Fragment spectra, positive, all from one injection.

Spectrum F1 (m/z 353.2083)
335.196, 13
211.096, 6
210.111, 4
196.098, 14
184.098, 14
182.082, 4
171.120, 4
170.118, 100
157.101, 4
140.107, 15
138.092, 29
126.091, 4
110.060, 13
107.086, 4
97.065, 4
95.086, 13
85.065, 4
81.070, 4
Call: Tentative formulas, best first: C18H29N2O5+ 0.61. If C18H29N2O5+: fragment formulas: 335.196 C18H27N2O4+, 211.096 C11H15O4+, 196.098 C10H14NO3+, 184.098 C9H14NO3+, 170.118 C9H16NO2+, 140.107 C8H14NO+, 138.092 C8H12NO+, 126.091 C7H12NO+, 110.060 C6H8NO+, 107.086 C8H11+, 95.086 C7H11+, 85.065 C5H9O+, 81.070 C6H9+. Eluted at 202 s.

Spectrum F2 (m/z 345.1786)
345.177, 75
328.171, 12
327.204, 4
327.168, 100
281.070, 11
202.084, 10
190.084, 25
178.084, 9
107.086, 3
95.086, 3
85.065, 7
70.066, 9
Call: Mass differences fit H2O to 327.168. Fragments with one fitting formula: 85.065 C5H9O+, 70.066 C4H8N+. Tentative formulas, best first: C17H26N2NaO4+ 0.15. Eluted at 202 s.

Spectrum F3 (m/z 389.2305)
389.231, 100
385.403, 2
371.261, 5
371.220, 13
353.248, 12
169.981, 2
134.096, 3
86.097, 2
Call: Mass differences fit H2O to 371.220. Fragments with one fitting formula: 134.096 C9H12N+, 86.097 C5H12N+. Possible markers: 86.097 (leucine or isoleucine immonium). Eluted at 201 s.

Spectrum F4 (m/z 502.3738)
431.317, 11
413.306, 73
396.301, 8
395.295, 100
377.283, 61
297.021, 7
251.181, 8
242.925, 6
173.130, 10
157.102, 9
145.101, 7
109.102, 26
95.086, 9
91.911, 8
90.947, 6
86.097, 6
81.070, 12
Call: C27H52NO7+; most likely C27H48O7 as [M+NH4]+. No structure assigned. Much of the strong signal is not assigned to this ion. Eluted at 205 s.

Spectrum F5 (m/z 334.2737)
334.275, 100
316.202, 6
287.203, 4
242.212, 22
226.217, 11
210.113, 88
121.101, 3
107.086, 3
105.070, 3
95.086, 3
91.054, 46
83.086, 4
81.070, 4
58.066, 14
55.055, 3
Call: C21H36NO2+; most likely C21H36NO2 as [M]+. No structure assigned. (p = 0.95). Eluted at 207 s.
Annotated peaks: 58.066 C3H8N+; 81.070 C6H9+; 83.086 C6H11+; 91.054 C7H7+; 226.217 C14H28NO+; 242.212 C14H28NO2+ (C7H8 lost); 334.275 C21H36NO2+ precursor
Candidates for C21H36NO2 [M]+, with the chance of each: C[N+](C)(CCCCCCCCCCCC(=O)O)Cc1ccccc1 (in silico), p=0.22; other, p=0.78

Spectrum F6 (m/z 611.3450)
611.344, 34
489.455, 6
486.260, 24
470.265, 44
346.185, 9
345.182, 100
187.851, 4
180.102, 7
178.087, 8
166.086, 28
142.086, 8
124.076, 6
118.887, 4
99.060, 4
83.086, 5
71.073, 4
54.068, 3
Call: C33H47N4O7+; most likely C33H46N4O7 as [M+H]+. No structure assigned. (p = 0.87). Eluted at 209 s.
Annotated peaks: 83.086 C6H11+; 124.076 C7H10NO+; 142.086 C7H12NO2+; 166.086 C9H12NO2+; 178.087 C10H12NO2+; 180.102 C10H14NO2+; 345.182 C19H25N2O4+; 470.265 C26H36N3O5+; 486.260 C26H36N3O6+; 611.344 C33H47N4O7+ precursor
Candidates for C33H46N4O7 [M+H]+, with the chance of each: CCC1C(C=C2NC(Cc3[nH]c(CC4NC(=O)C(C(C)O)=C4C)c(C)c3CCC(=O)O)=C(CCC(=O)O)C2C)NC(=O)C1C, p=0.09; CCC1C(CC2=NC(Cc3[nH]c(CC4NC(=O)C(CCO)=C4C)c(C)c3CCC(=O)O)C(CCC(=O)O)=C2C)NC(=O)C1C (in silico), p=0.07; CCC1=C(C)C(Cc2[nH]c(Cc3[nH]c(CC4NC(=O)C(C)C4CCO)c(C)c3CCC(=O)O)c(CCC(=O)O)c2C)NC1=O (in silico), p=0.04; other, p=0.80

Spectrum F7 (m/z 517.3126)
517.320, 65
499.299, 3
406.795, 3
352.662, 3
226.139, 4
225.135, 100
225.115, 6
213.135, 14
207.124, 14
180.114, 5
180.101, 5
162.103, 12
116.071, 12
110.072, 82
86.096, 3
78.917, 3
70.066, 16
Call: Fragments with one fitting formula: 162.103 C9H12N3+, 116.071 C5H10NO2+, 110.072 C5H8N3+, 70.066 C4H8N+. Possible markers: 110.072 (histidine immonium), 70.066 (proline immonium). Tentative formulas, best first: C26H41N6O5+ 0.12. Eluted at 198 s.

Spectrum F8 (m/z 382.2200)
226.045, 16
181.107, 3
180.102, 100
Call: Tentative formulas, best first: C18H33NNaO6+ 0.11. Eluted at 204 s.

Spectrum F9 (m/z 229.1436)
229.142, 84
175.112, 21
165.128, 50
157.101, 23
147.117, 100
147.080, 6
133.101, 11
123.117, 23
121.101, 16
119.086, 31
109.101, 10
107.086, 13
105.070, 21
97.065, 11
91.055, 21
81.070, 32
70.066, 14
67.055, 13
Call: Mass differences fit 3 H2O to 175.112, CH2O2 + H2O to 165.128. Fragments with one fitting formula: 165.128 C11H17O+, 123.117 C9H15+, 121.101 C9H13+, 109.101 C8H13+, 107.086 C8H11+, 97.065 C6H9O+, 81.070 C6H9+, 70.066 C4H8N+, 67.055 C5H7+. Eluted at 201 s.

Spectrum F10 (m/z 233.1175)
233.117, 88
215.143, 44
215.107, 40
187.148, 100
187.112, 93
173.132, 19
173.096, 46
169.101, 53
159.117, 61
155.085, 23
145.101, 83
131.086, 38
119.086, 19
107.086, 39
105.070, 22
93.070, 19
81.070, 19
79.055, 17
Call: The ion is C14H17O3+. (p = 0.99). Eluted at 209 s.
Annotated peaks: 79.055 C6H7+; 81.070 C6H9+; 93.070 C7H9+; 105.070 C8H9+; 107.086 C8H11+; 119.086 C9H11+; 131.086 C10H11+; 145.101 C11H13+ (C3H4O3 lost); 155.085 C12H11+ (C2H6O3 lost); 159.117 C12H15+ (C2H2O3 lost); 169.101 C13H13+ (CH2O2 + H2O lost); 173.096 C12H13O+ (C2H4O2 lost); 187.112 C13H15O+ (CH2O2 lost); 215.107 C14H15O2+ (H2O lost); 233.117 C14H17O3+ precursor

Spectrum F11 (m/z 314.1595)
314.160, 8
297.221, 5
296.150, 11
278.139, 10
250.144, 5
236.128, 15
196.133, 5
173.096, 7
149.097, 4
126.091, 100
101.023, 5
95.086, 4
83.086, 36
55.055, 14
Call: The ion is C15H24NO6+. A better scan would help confirm this. (p = 0.93). Eluted at 199 s.
Annotated peaks: 55.055 C4H7+; 83.086 C6H11+; 101.023 C4H5O3+; 126.091 C7H12NO+; 173.096 C12H13O+; 196.133 C11H18NO2+; 236.128 C13H18NO3+ (C2H6O3 lost); 250.144 C14H20NO3+ (CH2O2 + H2O lost); 278.139 C15H20NO4+ (2 H2O lost); 296.150 C15H22NO5+ (H2O lost); 314.160 C15H24NO6+ precursor

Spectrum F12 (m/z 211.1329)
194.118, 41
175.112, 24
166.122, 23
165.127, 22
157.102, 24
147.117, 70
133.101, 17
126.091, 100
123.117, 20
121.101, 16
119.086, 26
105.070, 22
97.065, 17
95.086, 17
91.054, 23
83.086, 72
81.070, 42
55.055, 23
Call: The ion is C12H19O3+. (p = 1.00). Eluted at 202 s.
Annotated peaks: 55.055 C4H7+; 81.070 C6H9+; 83.086 C6H11+; 91.054 C7H7+; 95.086 C7H11+; 97.065 C6H9O+; 105.070 C8H9+; 119.086 C9H11+ (C3H8O3 lost); 121.101 C9H13+ (C3H6O3 lost); 123.117 C9H15+ (C3H4O3 lost); 133.101 C10H13+ (C2H6O3 lost); 147.117 C11H15+ (CH2O2 + H2O lost); 157.102 C12H13+ (3 H2O lost); 165.127 C11H17O+ (CH2O2 lost); 175.112 C12H15O+ (2 H2O lost)

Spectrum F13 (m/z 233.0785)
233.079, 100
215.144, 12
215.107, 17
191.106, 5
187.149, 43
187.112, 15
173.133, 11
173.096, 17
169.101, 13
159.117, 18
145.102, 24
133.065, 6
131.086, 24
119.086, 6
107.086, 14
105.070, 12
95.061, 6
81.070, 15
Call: C11H14NaO4+; most likely C11H14O4 as [M+Na]+. No structure assigned. Eluted at 206 s.

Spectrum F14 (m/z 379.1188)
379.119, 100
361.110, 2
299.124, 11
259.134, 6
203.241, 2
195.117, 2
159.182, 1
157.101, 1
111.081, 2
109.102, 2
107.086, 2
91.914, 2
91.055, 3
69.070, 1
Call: The ion is C17H24NaO6S+. This ion alone may not settle the call. Eluted at 209 s.

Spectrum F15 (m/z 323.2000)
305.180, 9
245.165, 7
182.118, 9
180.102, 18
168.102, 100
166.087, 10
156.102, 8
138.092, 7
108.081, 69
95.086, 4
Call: Fragments with one fitting formula: 108.081 C7H10N+. Eluted at 203 s.

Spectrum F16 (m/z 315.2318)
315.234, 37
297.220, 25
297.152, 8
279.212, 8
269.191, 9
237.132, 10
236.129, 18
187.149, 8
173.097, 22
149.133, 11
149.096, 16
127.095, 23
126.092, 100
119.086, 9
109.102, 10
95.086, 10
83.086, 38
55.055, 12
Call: Best ion formula, uncertain: C21H31O2+. Eluted at 200 s.

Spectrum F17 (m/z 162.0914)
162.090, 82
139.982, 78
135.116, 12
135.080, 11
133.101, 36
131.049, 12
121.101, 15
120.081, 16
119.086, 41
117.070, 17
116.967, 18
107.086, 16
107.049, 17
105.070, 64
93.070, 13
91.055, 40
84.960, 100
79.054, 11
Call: The ion is C10H12NO+. Eluted at 199 s.

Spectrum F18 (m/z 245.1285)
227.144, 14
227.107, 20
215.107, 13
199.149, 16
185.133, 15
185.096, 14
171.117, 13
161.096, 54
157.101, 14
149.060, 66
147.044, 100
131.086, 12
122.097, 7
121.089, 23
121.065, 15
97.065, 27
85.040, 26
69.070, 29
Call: Tentative formulas, best first: C14H17N2O2+ 0.59. If C14H17N2O2+: main product ions: 185.096 C13H13O+, 171.117 C13H15+, 161.096 C11H13O+, 157.101 C12H13+, 149.060 C9H9O2+, 147.044 C9H7O2+, 131.086 C10H11+, 122.097 C8H12N+, 121.065 C8H9O+, 97.065 C6H9O+, 85.040 C3H5N2O+, 69.070 C5H9+. Eluted at 203 s.

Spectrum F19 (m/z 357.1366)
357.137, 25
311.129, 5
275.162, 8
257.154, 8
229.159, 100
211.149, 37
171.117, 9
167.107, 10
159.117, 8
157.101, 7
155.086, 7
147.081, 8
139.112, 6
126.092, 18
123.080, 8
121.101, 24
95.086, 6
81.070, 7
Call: C17H25O6S+; most likely C17H24O6S as [M+H]+. No structure assigned. (p = 0.70). Eluted at 204 s.
Annotated peaks: 81.070 C6H9+; 95.086 C7H11+; 121.101 C9H13+; 123.080 C8H11O+; 139.112 C9H15O+; 147.081 C10H11O+; 155.086 C12H11+; 157.101 C12H13+; 159.117 C12H15+; 167.107 C10H15O2+; 171.117 C13H15+; 211.149 C16H19+; 229.159 C16H21O+; 257.154 C17H21O2+ (H4O4S lost); 357.137 C17H25O6S+ precursor

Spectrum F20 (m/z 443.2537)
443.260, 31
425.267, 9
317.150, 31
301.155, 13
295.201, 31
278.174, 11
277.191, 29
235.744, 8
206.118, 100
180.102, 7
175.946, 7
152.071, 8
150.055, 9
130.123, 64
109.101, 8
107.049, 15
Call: C25H35N2O5+; most likely C25H34N2O5 as [M+H]+. No structure assigned. (p = 0.77). Eluted at 202 s.
Annotated peaks: 107.049 C7H7O+; 109.101 C8H13+; 130.123 C7H16NO+; 150.055 C8H8NO2+; 152.071 C8H10NO2+; 180.102 C10H14NO2+; 206.118 C12H16NO2+; 277.191 C16H25N2O2+; 278.174 C16H24NO3+; 301.155 C17H21N2O3+; 317.150 C17H21N2O4+
Candidates for C25H34N2O5 [M+H]+, with the chance of each: O=C(CCc1ccc(O)cc1)NCCCN(CCCCO)C(=O)CCc1ccc(O)cc1 (in silico), p=0.18; other, p=0.82

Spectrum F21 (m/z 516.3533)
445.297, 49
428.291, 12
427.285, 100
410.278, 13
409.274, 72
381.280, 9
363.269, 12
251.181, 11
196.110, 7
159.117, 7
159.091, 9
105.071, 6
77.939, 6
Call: C27H50NO8+; most likely C27H46O8 as [M+NH4]+. No structure assigned. (p = 0.86). Eluted at 210 s.
Annotated peaks: 105.071 C8H9+; 159.117 C12H15+; 251.181 C19H23+; 381.280 C26H37O2+; 427.285 C27H39O4+ (H11NO4 lost); 428.291 C27H40O4+•; 445.297 C27H41O5+ (H9NO3 lost)

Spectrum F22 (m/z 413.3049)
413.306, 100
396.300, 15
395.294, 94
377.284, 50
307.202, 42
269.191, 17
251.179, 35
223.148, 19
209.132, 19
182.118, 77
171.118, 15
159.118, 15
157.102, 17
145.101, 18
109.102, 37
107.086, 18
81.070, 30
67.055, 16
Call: C27H41O3+; most likely C27H44O5 as [M+H-2H2O]+. No structure assigned. (p = 0.75). Eluted at 204 s.
Annotated peaks: 67.055 C5H7+; 81.070 C6H9+; 107.086 C8H11+; 109.102 C8H13+; 145.101 C11H13+; 157.102 C12H13+; 159.118 C12H15+; 171.118 C13H15+; 209.132 C16H17+; 223.148 C17H19+; 251.179 C19H23+; 269.191 C19H25O+; 377.284 C27H37O+ (2 H2O lost); 395.294 C27H39O2+ (H2O lost); 413.306 C27H41O3+ precursor

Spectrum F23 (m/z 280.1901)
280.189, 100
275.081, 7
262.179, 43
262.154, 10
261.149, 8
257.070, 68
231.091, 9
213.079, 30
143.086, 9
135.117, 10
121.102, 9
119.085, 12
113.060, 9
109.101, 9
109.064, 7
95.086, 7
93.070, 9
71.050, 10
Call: Best ion formula, uncertain: C16H26NO3+. A better scan would help confirm this. Eluted at 209 s.

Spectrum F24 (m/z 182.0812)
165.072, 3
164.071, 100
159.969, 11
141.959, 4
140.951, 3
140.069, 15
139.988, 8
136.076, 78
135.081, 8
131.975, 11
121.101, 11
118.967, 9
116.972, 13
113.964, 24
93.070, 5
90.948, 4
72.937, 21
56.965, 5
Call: C9H12NO3+; most likely C9H11NO3 as [M+H]+. No structure assigned. (p = 0.87). Eluted at 210 s.
Annotated peaks: 93.070 C7H9+ (C2H3NO3 lost); 136.076 C8H10NO+ (CH2O2 lost); 164.071 C9H10NO2+ (H2O lost)

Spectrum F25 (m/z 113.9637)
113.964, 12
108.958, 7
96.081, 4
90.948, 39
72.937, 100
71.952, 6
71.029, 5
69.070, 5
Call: Probably not a sample metabolite as such: iron adduct ion, FeC2H4NO+. (p = 0.97). Eluted at 206 s.

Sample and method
Sample origin: Rattus norvegicus
Mass spectrometer: Q Exactive
Preparation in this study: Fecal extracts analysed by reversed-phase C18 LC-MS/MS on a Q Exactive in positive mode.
Material: feces
Setting: normal light-dark cycle
Treatment: prebiotic diet
Project: ONR Primary - Rat - fecal
